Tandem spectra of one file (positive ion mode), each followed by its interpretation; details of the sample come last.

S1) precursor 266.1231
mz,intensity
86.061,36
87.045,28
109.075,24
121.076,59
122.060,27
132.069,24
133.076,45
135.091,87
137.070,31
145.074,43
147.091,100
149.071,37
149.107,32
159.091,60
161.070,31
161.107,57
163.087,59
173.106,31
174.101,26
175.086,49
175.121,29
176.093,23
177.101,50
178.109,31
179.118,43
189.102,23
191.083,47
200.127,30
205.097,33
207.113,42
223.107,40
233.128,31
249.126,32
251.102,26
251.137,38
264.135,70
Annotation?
Mass differences fit C6H12O6 to 86.061. Composition C10H20NO7+; not identified further. This scan alone may not settle the call. Some main peaks are unassigned, so the spectrum may be mixed. RT 19 s.

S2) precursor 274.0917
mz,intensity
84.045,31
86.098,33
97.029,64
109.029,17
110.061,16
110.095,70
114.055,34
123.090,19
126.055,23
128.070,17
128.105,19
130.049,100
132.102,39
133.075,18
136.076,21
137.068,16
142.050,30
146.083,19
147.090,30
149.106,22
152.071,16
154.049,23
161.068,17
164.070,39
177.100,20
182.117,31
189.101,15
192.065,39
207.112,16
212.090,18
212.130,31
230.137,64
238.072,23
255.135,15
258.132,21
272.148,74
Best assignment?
Mass differences fit C5H8O4 to 142.050. Ion formula probably C11H16NO7+. RT 22 s.

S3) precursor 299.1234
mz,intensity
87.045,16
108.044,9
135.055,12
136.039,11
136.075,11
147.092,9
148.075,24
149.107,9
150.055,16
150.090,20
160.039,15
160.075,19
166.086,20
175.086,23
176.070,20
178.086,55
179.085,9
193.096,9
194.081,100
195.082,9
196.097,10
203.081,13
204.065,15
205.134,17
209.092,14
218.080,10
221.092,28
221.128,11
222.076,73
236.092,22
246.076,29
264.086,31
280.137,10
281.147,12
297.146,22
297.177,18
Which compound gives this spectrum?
Mass differences fit H2O + NH3 to 264.086. Ion formula probably C13H19N2O6+. RT 25 s.

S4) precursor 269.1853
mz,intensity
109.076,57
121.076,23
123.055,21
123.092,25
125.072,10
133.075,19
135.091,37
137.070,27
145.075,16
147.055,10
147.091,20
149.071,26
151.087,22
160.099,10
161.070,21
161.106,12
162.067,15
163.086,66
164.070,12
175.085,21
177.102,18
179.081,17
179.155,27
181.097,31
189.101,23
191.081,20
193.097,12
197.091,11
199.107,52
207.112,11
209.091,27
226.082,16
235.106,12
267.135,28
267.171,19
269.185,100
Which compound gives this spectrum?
Low-mass fragments fit 125.072 C6H9N2O+, 123.092 C7H11N2+, 109.076 C6H9N2+. Candidate ion formulas, none certain: C14H25N2O3+ 0.28. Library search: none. RT 36 s.

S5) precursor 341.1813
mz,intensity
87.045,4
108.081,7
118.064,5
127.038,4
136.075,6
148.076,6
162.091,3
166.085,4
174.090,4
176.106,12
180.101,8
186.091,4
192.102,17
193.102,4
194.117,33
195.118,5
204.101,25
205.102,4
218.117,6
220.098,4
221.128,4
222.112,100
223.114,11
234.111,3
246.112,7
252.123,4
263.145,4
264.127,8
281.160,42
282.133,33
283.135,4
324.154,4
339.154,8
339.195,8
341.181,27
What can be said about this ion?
Mass differences fit C2H4O2 to 281.160. Low-mass fragments fit 108.081 C7H10N+. Candidate ion formulas, none certain: C15H25N4O5+ 0.62. If right, neutral C15H24N4O5, [M+H]+. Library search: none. RT 38 s.

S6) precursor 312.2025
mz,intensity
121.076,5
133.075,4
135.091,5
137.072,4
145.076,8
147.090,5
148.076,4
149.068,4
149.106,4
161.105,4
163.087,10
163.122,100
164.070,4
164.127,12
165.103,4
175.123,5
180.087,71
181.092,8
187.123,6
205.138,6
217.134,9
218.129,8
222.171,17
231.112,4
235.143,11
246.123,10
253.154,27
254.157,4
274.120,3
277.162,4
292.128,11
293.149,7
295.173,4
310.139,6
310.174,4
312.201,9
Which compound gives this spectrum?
Low-mass fragments fit 163.122 C10H15N2+, 145.076 C9H9N2+. Candidate ion formulas, none certain: C14H26N5O3+ 0.89. If right, neutral C14H25N5O3, [M+H]+. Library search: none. RT 41 s.

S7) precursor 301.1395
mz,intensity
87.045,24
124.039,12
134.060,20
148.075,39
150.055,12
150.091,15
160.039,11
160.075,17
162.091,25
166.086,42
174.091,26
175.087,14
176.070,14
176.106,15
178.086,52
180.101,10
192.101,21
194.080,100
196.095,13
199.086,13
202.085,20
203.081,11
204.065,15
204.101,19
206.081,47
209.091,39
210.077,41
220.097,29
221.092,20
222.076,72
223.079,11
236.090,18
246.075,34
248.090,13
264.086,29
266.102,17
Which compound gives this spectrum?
Mass differences fit H2O + NH3 to 266.102, C3H9NO2 to 210.077. Composition C13H21N2O6+; not identified further. This scan alone may not settle the call. RT 41 s.

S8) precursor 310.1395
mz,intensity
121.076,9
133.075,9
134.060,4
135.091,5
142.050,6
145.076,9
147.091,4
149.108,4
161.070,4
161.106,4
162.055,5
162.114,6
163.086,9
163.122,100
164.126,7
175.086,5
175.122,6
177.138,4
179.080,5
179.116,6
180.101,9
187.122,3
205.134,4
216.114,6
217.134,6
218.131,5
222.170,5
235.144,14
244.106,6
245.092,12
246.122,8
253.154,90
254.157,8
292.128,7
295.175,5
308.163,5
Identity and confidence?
Low-mass fragments fit 163.122 C10H15N2+, 142.050 C6H8NO3+, 133.075 C8H9N2+. Formula: undetermined. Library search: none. RT 43 s.

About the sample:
Organism or sample type: Solanum tuberosum
Mass spectrometer: maXis
Preparation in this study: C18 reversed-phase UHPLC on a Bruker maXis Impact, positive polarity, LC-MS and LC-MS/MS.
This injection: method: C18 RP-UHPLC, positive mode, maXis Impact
Dataset: Food potato 2018
